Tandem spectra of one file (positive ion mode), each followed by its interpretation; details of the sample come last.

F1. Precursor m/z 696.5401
strong: [262.253 [C18H32N+] / 516.478 [C34H62NO2+] / 94.066 [C6H8N+] / 67.055 [C5H7+]]
weak: [81.071 [C6H9+] / 93.070 [C7H9+] / 79.055 [C6H7+] / 91.055 [C7H7+] / 95.086 [C7H11+] / 69.071 [C5H9+] / 95.073 / 518.493 [C34H64NO2+] / 250.253 [C17H32N+] / 82.066 [C5H8N+] / 55.055 [C4H7+] / 96.081 [C6H10N+] / 119.086 [C9H11+] / 121.101 [C9H13+] / 280.263 [C18H34NO+] / 105.070 [C8H9+] / 83.086 [C6H11+] / 245.226 [C18H29+] / 107.086 [C8H11+] / 272.258 [C16H34NO2+] / 534.487 / 133.101 / 85.029 / 56.050]
What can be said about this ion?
Tentatively the lipid HexCer 34:3;O2 (C40H73NO8, [M+H]+). Confidence 0.56. Energy setting: 27.5.

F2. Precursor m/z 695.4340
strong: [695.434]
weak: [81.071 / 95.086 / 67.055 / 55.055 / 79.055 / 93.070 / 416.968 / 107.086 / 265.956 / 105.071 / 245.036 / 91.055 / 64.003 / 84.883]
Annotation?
Small ions: 107.086 C8H11+, 93.070 C7H9+, 91.055 C7H7+. Commonly read as 91.055 (benzyl or tropylium), though other structures fit. Formula: undetermined. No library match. Energy setting: 27.5.

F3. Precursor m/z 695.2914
strong: [373.139 [C19H21N2O6+] / 313.118 [C17H17N2O4+] / 341.113 [C18H17N2O5+] / 645.255 / 166.086 [C9H12NO2+] / 267.113 [C16H15N2O2+] / 297.123 [C17H17N2O3+] / 627.244 [C31H37N3O11+•] / 239.118 [C15H15N2O+] / 677.282 [C35H41N4O10+ (H2O lost)] / 295.107 [C17H15N2O3+] / 225.102 [C14H13N2O+] / 253.097 [C15H13N2O2+] / 211.086 [C13H11N2O+] / 136.076 [C8H10NO+] / 342.120 [C15H20NO8+] / 70.066 [C4H8N+] / 601.265 [C32H41O11+ (C3H2N4 lost)] / 241.098 [C14H13N2O2+] / 659.271 [C35H39N4O9+ (2 H2O lost)] / 285.122 / 269.128 [C16H17N2O2+] / 359.123]
weak: [148.075 [C9H10NO+] / 323.102 / 255.113 [C15H15N2O2+] / 287.138 / 241.133 [C15H17N2O+]]
Identity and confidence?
C35H43N4O11+; most likely C35H42N4O11 as [M+H]+. No structure assigned. Confidence 0.75. Energy setting: 27.5.

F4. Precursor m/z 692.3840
strong: [495.295 / 81.070 [C6H9+] / 477.285 / 67.055 [C5H7+] / 93.070 [C7H9+] / 285.169 [C15H25O5+] / 79.055 [C6H7+] / 267.159 [C15H23O4+] / 81.034 [C5H5O+] / 147.117 [C11H15+] / 91.055 [C7H7+] / 107.086 [C8H11+] / 95.086 [C7H11+] / 105.070 [C8H9+] / 621.325 / 121.101 [C9H13+] / 163.112 [C11H15O+] / 119.086 [C9H11+] / 55.055 [C4H7+] / 269.175 [C15H25O4+] / 83.086 [C6H11+] / 639.337 [C33H51O12+ (2 H2O + NH3 lost)] / 459.273 / 135.117 [C10H15+] / 69.071 [C5H9+] / 123.117 [C9H15+] / 165.127 [C11H17O+] / 83.050 [C5H7O+]]
Annotation?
Tentative composition C33H58NO14+. Confidence 0.63. Energy setting: 27.5.

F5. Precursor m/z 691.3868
strong: [691.387 [precursor] / 529.334 [C26H50NaO9+]]
weak: [81.071 [C6H9+] / 347.094 / 67.055 [C5H7+] / 81.034 / 185.043 / 91.055 / 95.086 / 105.071 / 121.102 / 93.071 / 546.862 / 686.917]
Identity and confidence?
Tentative composition C32H60NaO14+. Energy setting: 27.5.

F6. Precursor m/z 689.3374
strong: [347.221 / 273.185 [C18H25O2+] / 143.085 [C11H11+] / 131.086 [C10H11+] / 145.101 [C11H13+] / 91.055 [C7H7+] / 81.071 [C6H9+] / 85.029 [C4H5O2+] / 105.070 [C8H9+] / 255.174 [C18H23O+] / 93.070 [C7H9+] / 61.029 [C2H5O2+] / 67.055 [C5H7+] / 79.055 [C6H7+] / 117.070 [C9H9+] / 95.086 [C7H11+] / 97.029 [C5H5O2+] / 365.231 / 119.086 [C9H11+] / 159.117 [C12H15+] / 133.101 [C10H13+] / 237.164 [C18H21+] / 161.096 [C11H13O+] / 91.039 [C3H7O3+] / 109.065 [C7H9O+] / 157.101 [C12H13+] / 147.080 [C10H11O+] / 133.065 [C9H9O+]]
Best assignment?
Composition C33H53O15+; not identified further. Confidence 0.92. Energy setting: 27.5.

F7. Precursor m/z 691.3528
strong: [275.200 [C18H27O2+] / 81.070 [C6H9+] / 367.248 [C21H35O5+] / 349.237 [C21H33O4+] / 85.029 [C4H5O2+] / 61.029 [C2H5O2+] / 97.029 [C5H5O2+] / 67.055 [C5H7+] / 293.211 [C18H29O3+] / 105.070 [C8H9+] / 93.070 [C7H9+] / 79.055 [C6H7+] / 95.086 [C7H11+] / 69.034 [C4H5O+] / 91.055 [C7H7+] / 109.065 [C7H9O+] / 119.086 [C9H11+] / 91.039 [C3H7O3+] / 147.117 [C11H15+] / 81.034 [C5H5O+] / 69.071 [C5H9+] / 107.086 [C8H11+] / 127.039 [C6H7O3+] / 95.050 [C6H7O+] / 73.029 [C3H5O2+] / 121.101 [C9H13+] / 133.101 [C10H13+] / 131.086 [C10H11+]]
What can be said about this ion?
C33H55O15+; most likely C33H54O15 as [M+H]+. No structure assigned. Confidence 0.83. Energy setting: 27.5.

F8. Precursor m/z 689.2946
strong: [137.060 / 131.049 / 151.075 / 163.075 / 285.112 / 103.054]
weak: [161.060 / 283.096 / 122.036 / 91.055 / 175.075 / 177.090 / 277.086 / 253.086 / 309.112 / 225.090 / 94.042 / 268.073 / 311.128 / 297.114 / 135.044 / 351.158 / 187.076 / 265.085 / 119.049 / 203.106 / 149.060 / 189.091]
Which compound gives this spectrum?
Small ions: 131.049 C9H7O+, 103.054 C8H7+, 91.055 C7H7+. Formula: undetermined. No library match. Energy setting: 27.5.

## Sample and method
Organism listed for the study: Passiflora edulis
Instrument: Q Exactive
Project: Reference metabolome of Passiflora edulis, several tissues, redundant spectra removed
